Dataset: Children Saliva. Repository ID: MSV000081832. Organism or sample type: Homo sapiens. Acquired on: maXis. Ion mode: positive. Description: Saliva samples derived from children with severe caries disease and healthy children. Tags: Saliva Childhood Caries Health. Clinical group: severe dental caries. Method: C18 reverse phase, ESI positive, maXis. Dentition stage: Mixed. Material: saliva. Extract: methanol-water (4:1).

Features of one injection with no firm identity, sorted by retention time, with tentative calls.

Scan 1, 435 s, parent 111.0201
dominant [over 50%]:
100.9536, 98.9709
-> Ion formula probably C2H8O3P+. A better scan would help confirm this. Some main peaks are unassigned, so the spectrum may be mixed.

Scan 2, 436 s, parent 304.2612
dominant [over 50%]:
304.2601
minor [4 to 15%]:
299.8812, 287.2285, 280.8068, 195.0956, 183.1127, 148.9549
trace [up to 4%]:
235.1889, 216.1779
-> Ion formula C18H35NNaO+; adduct and structure open. This ion alone may not settle the call.

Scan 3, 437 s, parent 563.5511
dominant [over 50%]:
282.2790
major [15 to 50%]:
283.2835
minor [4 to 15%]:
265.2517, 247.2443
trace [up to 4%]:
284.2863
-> Ion formula probably C36H71N2O2+. A better scan would help confirm this.
Fragment ions: 282.2790: C18H36NO+; 265.2517: C18H33O+

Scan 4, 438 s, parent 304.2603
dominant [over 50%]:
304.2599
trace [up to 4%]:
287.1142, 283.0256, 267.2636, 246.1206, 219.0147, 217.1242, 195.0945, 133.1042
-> Ion formula probably C18H35NNaO+. This ion alone may not settle the call.

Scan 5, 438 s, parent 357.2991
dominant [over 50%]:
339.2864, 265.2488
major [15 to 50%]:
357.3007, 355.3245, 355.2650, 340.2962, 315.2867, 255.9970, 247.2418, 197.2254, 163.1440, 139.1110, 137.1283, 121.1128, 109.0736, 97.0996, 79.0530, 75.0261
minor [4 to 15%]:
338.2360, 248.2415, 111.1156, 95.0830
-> Ion formula C21H41O4+; adduct and structure open. Some main peaks are unassigned, so the spectrum may be mixed.

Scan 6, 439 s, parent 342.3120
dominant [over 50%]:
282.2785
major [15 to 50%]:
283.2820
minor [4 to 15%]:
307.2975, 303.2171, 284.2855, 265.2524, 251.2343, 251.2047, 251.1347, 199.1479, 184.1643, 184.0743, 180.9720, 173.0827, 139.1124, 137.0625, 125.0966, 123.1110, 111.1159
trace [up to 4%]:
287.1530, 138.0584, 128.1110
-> Small ions: 125.0966 C8H13O+, 111.1159 C8H15+. Formula: undetermined. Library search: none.

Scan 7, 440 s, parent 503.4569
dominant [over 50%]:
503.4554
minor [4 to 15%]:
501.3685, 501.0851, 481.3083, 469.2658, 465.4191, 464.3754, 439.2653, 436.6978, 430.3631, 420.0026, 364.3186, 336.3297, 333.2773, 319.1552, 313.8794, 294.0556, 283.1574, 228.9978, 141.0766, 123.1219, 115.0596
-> Small ions: 141.0766 C5H9N4O+. Formula: undetermined. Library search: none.

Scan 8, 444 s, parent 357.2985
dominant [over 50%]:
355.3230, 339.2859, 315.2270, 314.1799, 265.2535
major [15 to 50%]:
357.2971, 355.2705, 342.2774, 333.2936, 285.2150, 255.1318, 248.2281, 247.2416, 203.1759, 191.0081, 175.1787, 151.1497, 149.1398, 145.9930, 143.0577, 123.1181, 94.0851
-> Ion formula probably C21H41O4+. Some main peaks are unassigned, so the spectrum may be mixed.

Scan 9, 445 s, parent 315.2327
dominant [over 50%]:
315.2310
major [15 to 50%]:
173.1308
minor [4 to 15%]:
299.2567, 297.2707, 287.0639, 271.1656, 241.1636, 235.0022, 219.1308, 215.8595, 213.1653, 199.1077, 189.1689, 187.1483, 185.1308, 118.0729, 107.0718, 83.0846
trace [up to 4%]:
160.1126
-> Likely formula C21H30O2 ([M+H]+, ion C21H31O2+).

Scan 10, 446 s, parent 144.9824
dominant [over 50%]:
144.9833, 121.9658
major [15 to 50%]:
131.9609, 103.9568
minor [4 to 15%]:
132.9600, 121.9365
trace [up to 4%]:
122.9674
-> Reads as inorganic or metal-containing ion.

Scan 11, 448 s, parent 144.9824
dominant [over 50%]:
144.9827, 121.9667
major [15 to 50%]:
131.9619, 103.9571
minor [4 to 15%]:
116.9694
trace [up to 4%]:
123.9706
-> Reads as inorganic or metal-containing ion.

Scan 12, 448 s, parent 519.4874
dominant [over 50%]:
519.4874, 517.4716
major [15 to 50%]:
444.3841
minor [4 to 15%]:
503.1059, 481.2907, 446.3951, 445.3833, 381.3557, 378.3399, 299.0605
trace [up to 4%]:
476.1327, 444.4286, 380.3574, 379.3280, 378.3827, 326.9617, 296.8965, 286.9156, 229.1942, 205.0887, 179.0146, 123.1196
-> Ion formula probably C33H63N2O2+. A better scan would help confirm this.

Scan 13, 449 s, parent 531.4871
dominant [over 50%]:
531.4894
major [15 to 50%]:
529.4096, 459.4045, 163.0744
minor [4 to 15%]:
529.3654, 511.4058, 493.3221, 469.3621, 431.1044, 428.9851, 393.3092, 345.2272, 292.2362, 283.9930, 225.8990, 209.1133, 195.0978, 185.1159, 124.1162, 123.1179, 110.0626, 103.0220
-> Ion formula probably C34H63N2O2+. A better scan would help confirm this.

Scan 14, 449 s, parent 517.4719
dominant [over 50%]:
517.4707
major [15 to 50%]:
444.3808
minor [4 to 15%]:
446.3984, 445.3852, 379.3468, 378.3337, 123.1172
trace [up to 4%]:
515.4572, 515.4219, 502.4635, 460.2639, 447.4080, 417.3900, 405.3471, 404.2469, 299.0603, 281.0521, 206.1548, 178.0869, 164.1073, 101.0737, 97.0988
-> Small ions: 164.1073 C10H14NO+, 123.1172 C9H15+. Tentative formulas, best first: C33H61N2O2+ (score 0.33, explains 66%). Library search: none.

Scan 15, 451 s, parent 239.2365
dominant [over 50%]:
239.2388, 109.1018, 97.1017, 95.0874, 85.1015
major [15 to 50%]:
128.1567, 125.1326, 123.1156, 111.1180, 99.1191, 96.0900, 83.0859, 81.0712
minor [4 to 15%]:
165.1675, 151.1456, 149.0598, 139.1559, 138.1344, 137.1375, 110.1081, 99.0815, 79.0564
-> Tentative formulas, best first: C16H31O+ (score 0.86, explains 45%). If C16H31O+: assigned ions: 125.1326 C9H17+, 109.1018 C8H13+, 99.0815 C6H11O+, 97.1017 C7H13+, 85.1015 C6H13+, 83.0859 C6H11+. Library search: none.

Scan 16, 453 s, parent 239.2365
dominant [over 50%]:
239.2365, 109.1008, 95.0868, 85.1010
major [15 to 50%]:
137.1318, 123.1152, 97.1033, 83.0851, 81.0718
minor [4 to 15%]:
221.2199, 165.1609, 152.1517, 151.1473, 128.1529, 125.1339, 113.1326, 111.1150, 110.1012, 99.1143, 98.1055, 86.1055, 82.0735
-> Ion formula C16H31O+; adduct and structure open. A better scan would help confirm this.

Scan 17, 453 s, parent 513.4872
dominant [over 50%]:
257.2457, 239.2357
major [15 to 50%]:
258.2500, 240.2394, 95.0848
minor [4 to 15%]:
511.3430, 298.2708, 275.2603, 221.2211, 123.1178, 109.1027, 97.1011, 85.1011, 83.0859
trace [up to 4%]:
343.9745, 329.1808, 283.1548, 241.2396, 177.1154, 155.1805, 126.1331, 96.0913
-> Ion formula C32H65O4+; adduct and structure open. A better scan would help confirm this.
Fragment ions: 257.2457: C16H33O2+; 239.2357: C16H31O+; 123.1178: C9H15+; 97.1011: C7H13+; 95.0848: C7H11+; 85.1011: C6H13+; 83.0859: C6H11+

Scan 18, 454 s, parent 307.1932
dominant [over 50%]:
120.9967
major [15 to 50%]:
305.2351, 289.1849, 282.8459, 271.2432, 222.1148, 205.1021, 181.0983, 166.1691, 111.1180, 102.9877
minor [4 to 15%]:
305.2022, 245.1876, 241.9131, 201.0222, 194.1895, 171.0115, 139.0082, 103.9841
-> Ion formula C15H31O4S+; adduct and structure open. A better scan would help confirm this. Some main peaks are unassigned, so the spectrum may be mixed.

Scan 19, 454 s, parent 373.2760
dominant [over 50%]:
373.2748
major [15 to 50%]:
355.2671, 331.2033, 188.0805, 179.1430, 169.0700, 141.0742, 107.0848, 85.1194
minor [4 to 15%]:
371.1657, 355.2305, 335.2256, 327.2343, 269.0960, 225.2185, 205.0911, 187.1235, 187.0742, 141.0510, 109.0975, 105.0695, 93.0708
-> Neutral losses: C2H6O to 327.2343. Small ions: 107.0848 C8H11+, 105.0695 C8H9+, 93.0708 C7H9+. Formula: undetermined. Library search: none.

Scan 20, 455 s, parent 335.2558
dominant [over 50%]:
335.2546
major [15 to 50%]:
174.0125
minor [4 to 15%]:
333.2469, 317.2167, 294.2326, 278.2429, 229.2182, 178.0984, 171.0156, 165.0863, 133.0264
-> Ion formula C19H36NaO3+; adduct and structure open. This ion alone may not settle the call.

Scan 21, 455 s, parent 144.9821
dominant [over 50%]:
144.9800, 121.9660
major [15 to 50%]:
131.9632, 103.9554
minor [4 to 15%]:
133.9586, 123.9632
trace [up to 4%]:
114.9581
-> Reads as inorganic or metal-containing ion.

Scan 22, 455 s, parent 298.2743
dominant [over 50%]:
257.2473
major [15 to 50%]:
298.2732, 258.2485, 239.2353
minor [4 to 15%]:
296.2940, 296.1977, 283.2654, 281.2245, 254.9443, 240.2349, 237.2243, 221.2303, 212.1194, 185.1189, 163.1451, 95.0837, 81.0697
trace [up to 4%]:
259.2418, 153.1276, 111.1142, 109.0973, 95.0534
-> Ion formula C18H36NO2+; adduct and structure open. A better scan would help confirm this.
Fragment ions: 298.2732: precursor; 257.2473: C16H33O2+; 239.2353: C16H31O+; 81.0697: C6H9+
